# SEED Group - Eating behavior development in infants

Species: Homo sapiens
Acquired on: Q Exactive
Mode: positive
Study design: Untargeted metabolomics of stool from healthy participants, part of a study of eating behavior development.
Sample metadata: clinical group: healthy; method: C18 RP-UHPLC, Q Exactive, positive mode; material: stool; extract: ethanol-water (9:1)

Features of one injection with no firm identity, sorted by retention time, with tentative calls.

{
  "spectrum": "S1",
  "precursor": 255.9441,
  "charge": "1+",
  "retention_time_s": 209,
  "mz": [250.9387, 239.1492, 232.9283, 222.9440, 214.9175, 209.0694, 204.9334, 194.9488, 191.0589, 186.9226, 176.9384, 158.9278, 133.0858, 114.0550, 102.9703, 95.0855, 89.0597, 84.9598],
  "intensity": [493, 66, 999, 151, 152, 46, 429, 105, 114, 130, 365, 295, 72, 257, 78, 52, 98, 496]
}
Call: Reads as inorganic or metal-containing ion.

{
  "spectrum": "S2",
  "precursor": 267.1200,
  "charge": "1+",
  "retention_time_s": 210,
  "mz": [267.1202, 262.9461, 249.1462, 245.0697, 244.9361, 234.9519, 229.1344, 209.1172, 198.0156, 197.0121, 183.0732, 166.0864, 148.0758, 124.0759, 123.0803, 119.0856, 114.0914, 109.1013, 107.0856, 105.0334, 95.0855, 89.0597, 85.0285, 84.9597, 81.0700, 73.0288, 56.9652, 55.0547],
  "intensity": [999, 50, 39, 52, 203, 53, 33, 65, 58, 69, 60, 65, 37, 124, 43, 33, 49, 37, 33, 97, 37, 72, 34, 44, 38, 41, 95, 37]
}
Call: Tentative composition C12H20NaO5+. This scan alone may not settle the call.

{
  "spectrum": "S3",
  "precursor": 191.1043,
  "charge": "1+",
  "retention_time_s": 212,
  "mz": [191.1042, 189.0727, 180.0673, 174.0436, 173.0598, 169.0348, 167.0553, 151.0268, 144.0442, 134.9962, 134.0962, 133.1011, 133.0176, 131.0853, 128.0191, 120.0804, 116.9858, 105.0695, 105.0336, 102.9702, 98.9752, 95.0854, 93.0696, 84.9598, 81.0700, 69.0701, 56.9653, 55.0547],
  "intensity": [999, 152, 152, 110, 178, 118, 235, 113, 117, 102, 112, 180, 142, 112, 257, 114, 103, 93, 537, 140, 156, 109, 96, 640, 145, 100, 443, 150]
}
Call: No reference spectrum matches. Formula: undetermined. Fragments with one fitting formula: 134.0962 C9H12N+, 120.0804 C8H10N+, 105.0695 C8H9+, 95.0854 C7H11+, 93.0696 C7H9+, 81.0700 C6H9+, 69.0701 C5H9+, 55.0547 C4H7+.

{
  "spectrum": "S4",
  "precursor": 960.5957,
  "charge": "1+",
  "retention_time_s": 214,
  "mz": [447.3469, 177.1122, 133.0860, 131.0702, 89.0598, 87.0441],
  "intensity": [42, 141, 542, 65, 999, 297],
  "assignment": ["C28H47O4+", "C8H17O4+", "", "C6H11O3+", "C4H9O2+", "C4H7O2+"]
}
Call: [M+NH4]+ of C42H86O22, probably OCCOCCOCCOCCOCCOCCOCCOCCOCCOCCOCCOCCOCCOCCOCCOCCOCCOCCOCCOCCOCCO. This scan alone may not settle the call.
Ranked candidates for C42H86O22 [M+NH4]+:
OCCOCCOCCOCCOCCOCCOCCOCCOCCOCCOCCOCCOCCOCCOCCOCCOCCOCCOCCOCCOCCO: 0.72
something else: 0.28

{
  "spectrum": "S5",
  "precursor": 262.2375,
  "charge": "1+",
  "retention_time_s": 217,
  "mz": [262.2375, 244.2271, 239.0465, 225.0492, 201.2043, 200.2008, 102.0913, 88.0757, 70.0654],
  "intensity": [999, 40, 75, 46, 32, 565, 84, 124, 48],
  "assignment": ["C14H32NO3+ precursor", "C14H30NO2+ (H2O lost)", "", "", "", "C12H26NO+ (C2H6O2 lost)", "C5H12NO+", "C4H10NO+", "C4H8N+"]
}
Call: Tentatively 2-[2-(2-hydroxyethoxy)ethyl-octylamino]ethanol, CCCCCCCCN(CCO)CCOCCO (C14H31NO3, [M+H]+). Class: Organonitrogen compounds.
Ranked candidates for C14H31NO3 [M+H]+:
2-[2-(2-hydroxyethoxy)ethyl-octylamino]ethanol, CCCCCCCCN(CCO)CCOCCO: 0.69
something else: 0.31

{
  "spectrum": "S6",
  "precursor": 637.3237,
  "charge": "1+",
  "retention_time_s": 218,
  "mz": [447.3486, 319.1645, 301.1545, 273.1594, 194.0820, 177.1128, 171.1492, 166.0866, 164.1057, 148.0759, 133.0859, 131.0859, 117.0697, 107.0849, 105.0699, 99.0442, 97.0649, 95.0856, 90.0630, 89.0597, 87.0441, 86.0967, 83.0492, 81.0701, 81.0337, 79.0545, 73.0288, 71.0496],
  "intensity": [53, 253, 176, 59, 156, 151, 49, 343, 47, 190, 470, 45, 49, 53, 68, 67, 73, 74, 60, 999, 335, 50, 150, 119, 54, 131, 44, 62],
  "assignment": ["", "C17H23N2O4+", "C17H21N2O3+", "C16H21N2O2+", "C10H12NO3+", "", "C9H19N2O+", "C9H12NO2+", "", "C9H10NO+", "", "C10H11+", "C9H9+", "C8H11+", "C8H9+", "C5H7O2+", "C6H9O+", "C7H11+", "", "", "C4H7O2+", "C5H12N+", "C5H7O+", "C6H9+", "C5H5O+", "C6H7+", "C3H5O2+", "C4H7O+"]
}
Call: Tentative composition C34H45N4O8+. Another ion of the same compound would help confirm this.

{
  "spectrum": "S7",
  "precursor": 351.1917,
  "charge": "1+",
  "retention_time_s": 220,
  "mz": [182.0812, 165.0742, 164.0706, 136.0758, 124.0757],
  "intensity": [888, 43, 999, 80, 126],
  "assignment": ["C9H12NO3+", "", "C9H10NO2+", "C8H10NO+", "C7H10NO+"]
}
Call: Tentative composition C18H27N2O5+. Another ion of the same compound would help confirm this.

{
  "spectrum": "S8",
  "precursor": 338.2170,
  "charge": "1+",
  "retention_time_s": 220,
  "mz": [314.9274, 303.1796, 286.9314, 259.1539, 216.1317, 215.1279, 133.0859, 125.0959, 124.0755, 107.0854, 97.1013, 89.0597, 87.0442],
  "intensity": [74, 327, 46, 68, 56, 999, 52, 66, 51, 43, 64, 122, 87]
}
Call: Tentative composition C15H32NO7+. This spectrum alone may not be enough to confirm it. Some main peaks are unassigned, so the spectrum may be mixed.

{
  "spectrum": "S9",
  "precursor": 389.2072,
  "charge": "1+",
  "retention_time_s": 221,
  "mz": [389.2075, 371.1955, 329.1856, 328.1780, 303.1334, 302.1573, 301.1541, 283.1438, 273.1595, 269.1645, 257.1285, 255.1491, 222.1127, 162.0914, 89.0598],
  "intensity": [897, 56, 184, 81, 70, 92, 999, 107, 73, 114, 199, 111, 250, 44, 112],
  "assignment": ["C21H29N2O5+ precursor", "C21H27N2O4+ (H2O lost)", "C19H25N2O3+ (C2H4O2 lost)", "", "C16H19N2O4+ (C5H10O lost)", "", "C17H21N2O3+ (C4H8O2 lost)", "C17H19N2O2+", "C16H21N2O2+", "C17H21N2O+", "C15H17N2O2+", "C16H19N2O+", "C12H16NO3+", "C10H12NO+", ""]
}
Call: Tentative composition C21H29N2O5+.

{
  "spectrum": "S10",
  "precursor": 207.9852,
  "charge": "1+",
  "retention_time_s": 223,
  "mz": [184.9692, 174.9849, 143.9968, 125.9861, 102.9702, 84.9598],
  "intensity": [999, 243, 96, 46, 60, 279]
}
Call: Reads as inorganic or metal-containing ion.

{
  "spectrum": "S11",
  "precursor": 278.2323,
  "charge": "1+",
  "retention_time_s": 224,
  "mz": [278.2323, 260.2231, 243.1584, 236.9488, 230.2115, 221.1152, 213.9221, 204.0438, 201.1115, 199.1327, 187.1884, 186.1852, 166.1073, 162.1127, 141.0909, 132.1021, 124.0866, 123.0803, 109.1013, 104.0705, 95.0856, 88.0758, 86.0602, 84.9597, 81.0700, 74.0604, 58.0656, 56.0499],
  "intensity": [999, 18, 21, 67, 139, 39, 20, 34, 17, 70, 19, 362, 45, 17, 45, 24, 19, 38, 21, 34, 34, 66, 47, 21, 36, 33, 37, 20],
  "assignment": ["C14H32NO4+ precursor", "C14H30NO3+ (H2O lost)", "", "", "C13H28NO2+ (CH4O2 lost)", "", "", "", "", "", "", "C11H24NO+ (C3H8O3 lost)", "C6H16NO4+", "C7H16NO3+", "C8H13O2+", "C6H14NO2+", "", "C8H11O+", "C8H13+", "C4H10NO2+", "C7H11+", "C4H10NO+", "C4H8NO+", "", "C6H9+", "C3H8NO+", "C3H8N+", "C3H6N+"]
}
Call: C14H32NO4+; most likely C14H31NO4 as [M+H]+. No structure assigned.
Ranked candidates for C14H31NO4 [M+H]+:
CCCCCCCC[N+]([O-])(CCO)CCOCCO (in silico): 0.18
3-[2,3-dihydroxypropyl(octyl)amino]propane-1,2-diol, CCCCCCCCN(CC(O)CO)CC(O)CO: 0.04
something else: 0.78

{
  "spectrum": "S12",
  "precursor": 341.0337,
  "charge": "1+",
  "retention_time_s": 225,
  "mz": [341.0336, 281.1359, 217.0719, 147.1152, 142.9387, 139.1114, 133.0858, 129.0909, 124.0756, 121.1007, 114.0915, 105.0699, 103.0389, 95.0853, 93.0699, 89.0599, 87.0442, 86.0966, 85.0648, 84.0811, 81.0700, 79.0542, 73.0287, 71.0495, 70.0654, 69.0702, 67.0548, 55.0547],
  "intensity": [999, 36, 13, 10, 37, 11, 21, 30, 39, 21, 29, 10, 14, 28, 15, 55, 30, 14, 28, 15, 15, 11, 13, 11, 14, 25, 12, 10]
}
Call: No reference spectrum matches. Formula: undetermined. Fragments with one fitting formula: 129.0909 C7H13O2+, 124.0756 C7H10NO+, 121.1007 C9H13+, 114.0915 C6H12NO+, 105.0699 C8H9+, 103.0389 C4H7O3+, 95.0853 C7H11+, 93.0699 C7H9+, 89.0599 C4H9O2+, 87.0442 C4H7O2+, 86.0966 C5H12N+, 85.0648 C5H9O+, 84.0811 C5H10N+, 81.0700 C6H9+, 79.0542 C6H7+, 73.0287 C3H5O2+, 71.0495 C4H7O+, 70.0654 C4H8N+, 69.0702 C5H9+, 67.0548 C5H7+, 55.0547 C4H7+.

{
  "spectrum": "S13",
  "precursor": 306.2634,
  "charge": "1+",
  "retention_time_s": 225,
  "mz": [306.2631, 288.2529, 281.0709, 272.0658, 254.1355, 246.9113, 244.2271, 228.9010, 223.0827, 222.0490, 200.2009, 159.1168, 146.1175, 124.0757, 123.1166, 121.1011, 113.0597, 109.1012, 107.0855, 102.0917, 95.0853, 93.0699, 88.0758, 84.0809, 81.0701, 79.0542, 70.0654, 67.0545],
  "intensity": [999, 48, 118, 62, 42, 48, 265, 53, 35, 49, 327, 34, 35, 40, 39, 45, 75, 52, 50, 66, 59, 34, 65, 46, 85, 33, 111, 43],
  "assignment": ["C16H36NO4+ precursor", "C16H34NO3+ (H2O lost)", "", "", "", "", "C14H30NO2+ (C2H6O2 lost)", "", "", "", "C12H26NO+", "C12H15+", "C7H16NO2+", "C7H10NO+", "C9H15+", "C9H13+", "C6H9O2+", "C8H13+", "C8H11+", "C5H12NO+", "C7H11+", "C7H9+", "C4H10NO+", "C5H10N+", "C6H9+", "C6H7+", "C4H8N+", "C5H7+"]
}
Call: Tentative composition C16H36NO4+.
Ranked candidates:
7,16-dihydroxyhexadecanoic acid, O=C(O)CCCCCC(O)CCCCCCCCCO as [M+NH4]+: 0.08
10,16-dihydroxyhexadecanoic acid, O=C(O)CCCCCCCCC(O)CCCCCCO as [M+NH4]+: 0.06
8,16-dihydroxyhexadecanoic acid, O=C(O)CCCCCCC(O)CCCCCCCCO as [M+NH4]+: 0.06
OCCCCCCCCCCN(CCO)CCOCCO as [M+H]+ (in silico): 0.04
something else: 0.76

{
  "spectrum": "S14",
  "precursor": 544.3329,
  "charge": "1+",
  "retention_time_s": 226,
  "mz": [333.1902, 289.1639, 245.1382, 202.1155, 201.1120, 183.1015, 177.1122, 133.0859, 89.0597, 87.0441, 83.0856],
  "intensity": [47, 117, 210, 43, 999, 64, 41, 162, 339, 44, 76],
  "assignment": ["", "C14H25O6+", "C12H21O5+", "", "C10H17O4+", "C10H15O3+", "C8H17O4+", "", "C4H9O2+", "C4H7O2+", "C6H11+"]
}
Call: Tentatively O=C(CCCCCCC(=O)OCCOCCOCCOCCO)OCCOCCOCCOCCO (C24H46O12, [M+NH4]+). Class: Fatty Acyls.
Ranked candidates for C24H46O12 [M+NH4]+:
O=C(CCCCCCC(=O)OCCOCCOCCOCCO)OCCOCCOCCOCCO: 0.62
something else: 0.38

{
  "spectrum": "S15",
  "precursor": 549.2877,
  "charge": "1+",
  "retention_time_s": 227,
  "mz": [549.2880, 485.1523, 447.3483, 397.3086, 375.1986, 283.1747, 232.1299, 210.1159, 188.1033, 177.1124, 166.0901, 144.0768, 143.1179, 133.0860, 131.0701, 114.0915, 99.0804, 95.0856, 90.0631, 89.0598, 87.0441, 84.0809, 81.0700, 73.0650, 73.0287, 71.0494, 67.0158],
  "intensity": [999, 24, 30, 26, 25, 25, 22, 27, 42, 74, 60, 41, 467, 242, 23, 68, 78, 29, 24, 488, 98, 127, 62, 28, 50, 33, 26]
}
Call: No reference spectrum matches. Formula: undetermined. Fragments with one fitting formula: 144.0768 C5H10N3O2+, 143.1179 C7H15N2O+, 114.0915 C6H12NO+, 99.0804 C6H11O+, 95.0856 C7H11+, 89.0598 C4H9O2+, 87.0441 C4H7O2+, 84.0809 C5H10N+, 81.0700 C6H9+, 73.0650 C4H9O+, 73.0287 C3H5O2+, 71.0494 C4H7O+.
